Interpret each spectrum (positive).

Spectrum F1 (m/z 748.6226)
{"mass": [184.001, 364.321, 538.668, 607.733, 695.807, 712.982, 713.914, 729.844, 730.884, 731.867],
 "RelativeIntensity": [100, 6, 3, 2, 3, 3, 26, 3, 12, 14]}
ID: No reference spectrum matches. Candidate ion formulas, none certain: C42H87NO7P+ (score 0.11, explains 31%). Retention time: 4275 s.

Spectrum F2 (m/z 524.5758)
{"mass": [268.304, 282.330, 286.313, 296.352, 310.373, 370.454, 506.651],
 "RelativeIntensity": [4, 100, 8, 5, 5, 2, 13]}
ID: Ion formula C35H74NO+; adduct and structure open. This scan alone may not settle the call. Retention time: 4317 s.

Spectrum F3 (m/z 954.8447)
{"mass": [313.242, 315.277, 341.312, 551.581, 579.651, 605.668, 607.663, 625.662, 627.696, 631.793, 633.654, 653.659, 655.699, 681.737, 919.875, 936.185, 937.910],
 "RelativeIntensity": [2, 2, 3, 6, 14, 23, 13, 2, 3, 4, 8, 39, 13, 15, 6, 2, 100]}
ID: Ion formula probably C61H112NO6+. This scan alone may not settle the call. Retention time: 4318 s.

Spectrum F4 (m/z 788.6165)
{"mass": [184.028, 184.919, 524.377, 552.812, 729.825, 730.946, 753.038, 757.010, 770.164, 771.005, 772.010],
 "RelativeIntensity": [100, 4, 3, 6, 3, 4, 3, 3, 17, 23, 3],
 "label": ["C8H9O3P+•", "", "", "", "", "", "", "", "", "", ""]}
ID: Ion formula probably C44H87NO8P+. Class: Glycerophospholipids. Retention time: 4319 s.

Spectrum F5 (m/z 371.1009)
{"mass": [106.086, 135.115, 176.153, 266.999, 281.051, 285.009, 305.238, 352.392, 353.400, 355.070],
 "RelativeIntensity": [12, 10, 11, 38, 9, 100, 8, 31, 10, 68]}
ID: Likely siloxane background ion. Retention time: 4605 s.

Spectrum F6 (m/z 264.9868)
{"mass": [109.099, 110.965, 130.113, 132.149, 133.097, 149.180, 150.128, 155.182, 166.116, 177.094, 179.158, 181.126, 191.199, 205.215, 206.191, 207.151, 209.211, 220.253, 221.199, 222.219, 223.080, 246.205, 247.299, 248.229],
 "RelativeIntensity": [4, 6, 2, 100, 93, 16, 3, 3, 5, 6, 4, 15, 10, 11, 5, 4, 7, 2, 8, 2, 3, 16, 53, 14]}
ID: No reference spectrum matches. No confident formula. Retention time: 4661 s.

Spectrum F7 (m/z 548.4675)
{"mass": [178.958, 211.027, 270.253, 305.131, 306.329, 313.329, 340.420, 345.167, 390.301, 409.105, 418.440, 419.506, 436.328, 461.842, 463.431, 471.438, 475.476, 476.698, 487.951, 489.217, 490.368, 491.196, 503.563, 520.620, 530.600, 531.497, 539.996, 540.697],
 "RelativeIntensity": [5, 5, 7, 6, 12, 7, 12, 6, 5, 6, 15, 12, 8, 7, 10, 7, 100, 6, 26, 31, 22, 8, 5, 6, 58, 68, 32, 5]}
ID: Ion formula probably C34H62NO4+. Retention time: 5021 s.

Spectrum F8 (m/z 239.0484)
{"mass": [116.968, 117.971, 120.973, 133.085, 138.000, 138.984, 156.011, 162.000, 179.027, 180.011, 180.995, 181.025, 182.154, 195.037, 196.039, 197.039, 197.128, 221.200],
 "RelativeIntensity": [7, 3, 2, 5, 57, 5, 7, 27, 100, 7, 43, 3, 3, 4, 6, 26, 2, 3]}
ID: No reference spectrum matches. Candidate ion formulas, none certain: C10H11N2O3S+ (score 0.63, explains 58%). The first would be C10H10N2O3S as [M+H]+. If C10H11N2O3S+: peaks explained: 180.995 C8H5O3S+, 180.011 C8H6NO2S+, 179.027 C8H7N2OS+, 156.011 C6H6NO2S+, 138.000 C6H4NOS+. Losses from the precursor: C2H4O2 to 179.027. Retention time: 5156 s.

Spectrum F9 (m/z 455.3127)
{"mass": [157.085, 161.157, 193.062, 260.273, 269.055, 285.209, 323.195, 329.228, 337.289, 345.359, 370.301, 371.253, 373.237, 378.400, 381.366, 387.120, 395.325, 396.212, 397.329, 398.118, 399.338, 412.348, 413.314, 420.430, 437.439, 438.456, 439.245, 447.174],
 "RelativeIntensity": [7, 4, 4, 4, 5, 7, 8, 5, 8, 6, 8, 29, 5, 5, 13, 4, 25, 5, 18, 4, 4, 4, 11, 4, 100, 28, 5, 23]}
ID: Ion formula probably C27H44NaO4+. Another ion of the same compound would help confirm this. Retention time: 5390 s.

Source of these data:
Organism: Homo sapiens
MS platform: LTQ Orbitrap Velos
This injection: treatment: mock infection (no virus); material: primary lung fibroblasts; method: lipidomics LC-MS/MS, positive mode, HSS T3, LTQ Orbitrap Velos; time: 0 h
Study: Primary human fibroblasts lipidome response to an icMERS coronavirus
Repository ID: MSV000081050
